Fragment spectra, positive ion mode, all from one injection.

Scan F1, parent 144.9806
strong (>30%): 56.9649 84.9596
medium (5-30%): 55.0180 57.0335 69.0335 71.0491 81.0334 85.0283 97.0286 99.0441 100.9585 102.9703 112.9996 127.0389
Reads as inorganic or metal-containing ion. A better scan would help confirm this. (p = 0.78). Eluted at 552 s. Collision energy 60.

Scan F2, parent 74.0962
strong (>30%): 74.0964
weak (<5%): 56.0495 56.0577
Ion formula C4H12N+; adduct and structure open. A better scan would help confirm this. Eluted at 554 s. Collision energy 60.

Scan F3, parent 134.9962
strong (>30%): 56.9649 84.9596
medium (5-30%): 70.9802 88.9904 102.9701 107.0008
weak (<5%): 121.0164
Likely calcium adduct ion: CaC2H7O4+. (p = 0.78). Eluted at 554 s. Collision energy 60.

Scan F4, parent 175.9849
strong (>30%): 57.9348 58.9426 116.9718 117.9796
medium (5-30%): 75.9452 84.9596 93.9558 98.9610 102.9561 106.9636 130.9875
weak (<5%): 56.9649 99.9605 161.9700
Reads as inorganic or metal-containing ion. (p = 0.80). Eluted at 554 s. Collision energy 60.

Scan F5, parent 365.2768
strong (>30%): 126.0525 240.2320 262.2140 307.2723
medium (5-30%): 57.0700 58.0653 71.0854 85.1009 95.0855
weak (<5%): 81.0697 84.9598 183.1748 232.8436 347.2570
Fragments with one fitting formula: 95.0855 C7H11+, 85.1009 C6H13+, 71.0854 C5H11+, 58.0653 C3H8N+, 57.0700 C4H9+. Ranked ion formulas (unconfirmed): C19H38N2NaO3+ 0.29. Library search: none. Eluted at 554 s. Collision energy 60.

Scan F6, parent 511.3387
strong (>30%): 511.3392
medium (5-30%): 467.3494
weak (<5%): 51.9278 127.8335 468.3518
Losses from the precursor: CO2 to 467.3494. Tentatively euscaphic acid, CC1CCC2(C(=O)O)CCC3(C)C(=CCC4C5(C)CC(O)C(O)C(C)(C)C5CCC43C)C2C1(C)O or a related isomer (C30H48O5, [M+Na]+). (p = 0.60). Eluted at 555 s. Collision energy 60.
Ranked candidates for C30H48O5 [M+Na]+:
0.39 euscaphic acid, CC1CCC2(C(=O)O)CCC3(C)C(=CCC4C5(C)CC(O)C(O)C(C)(C)C5CCC43C)C2C1(C)O
0.29 Asiatic Acid, CC1CCC2(C(=O)O)CCC3(C)C(=CCC4C5(C)CC(O)C(O)C(C)(CO)C5CCC43C)C2C1C
0.06 bayogenin, CC1(C)CCC2(C(=O)O)CCC3(C)C(=CCC4C5(C)CC(O)C(O)C(C)(CO)C5CCC43C)C2C1
0.03 arjunic acid, CC1(C)CCC2(C(=O)O)CCC3(C)C(=CCC4C5(C)CC(O)C(O)C(C)(C)C5CCC43C)C2C1O
0.23 something else

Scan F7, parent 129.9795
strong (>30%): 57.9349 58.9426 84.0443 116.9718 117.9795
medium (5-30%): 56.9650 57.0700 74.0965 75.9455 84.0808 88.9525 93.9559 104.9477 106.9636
Reads as inorganic or metal-containing ion. (p = 0.80). Eluted at 555 s. Collision energy 60.

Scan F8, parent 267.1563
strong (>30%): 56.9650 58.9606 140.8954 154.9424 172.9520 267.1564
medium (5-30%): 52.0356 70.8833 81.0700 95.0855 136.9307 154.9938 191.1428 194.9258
Fragments with one fitting formula: 95.0855 C7H11+, 81.0700 C6H9+. No confident formula. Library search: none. Eluted at 557 s. Collision energy 60.

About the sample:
Acquired on: Thermo Q Exactive Orbitrap
Method: positive mode
Run type: pooled QC
Sample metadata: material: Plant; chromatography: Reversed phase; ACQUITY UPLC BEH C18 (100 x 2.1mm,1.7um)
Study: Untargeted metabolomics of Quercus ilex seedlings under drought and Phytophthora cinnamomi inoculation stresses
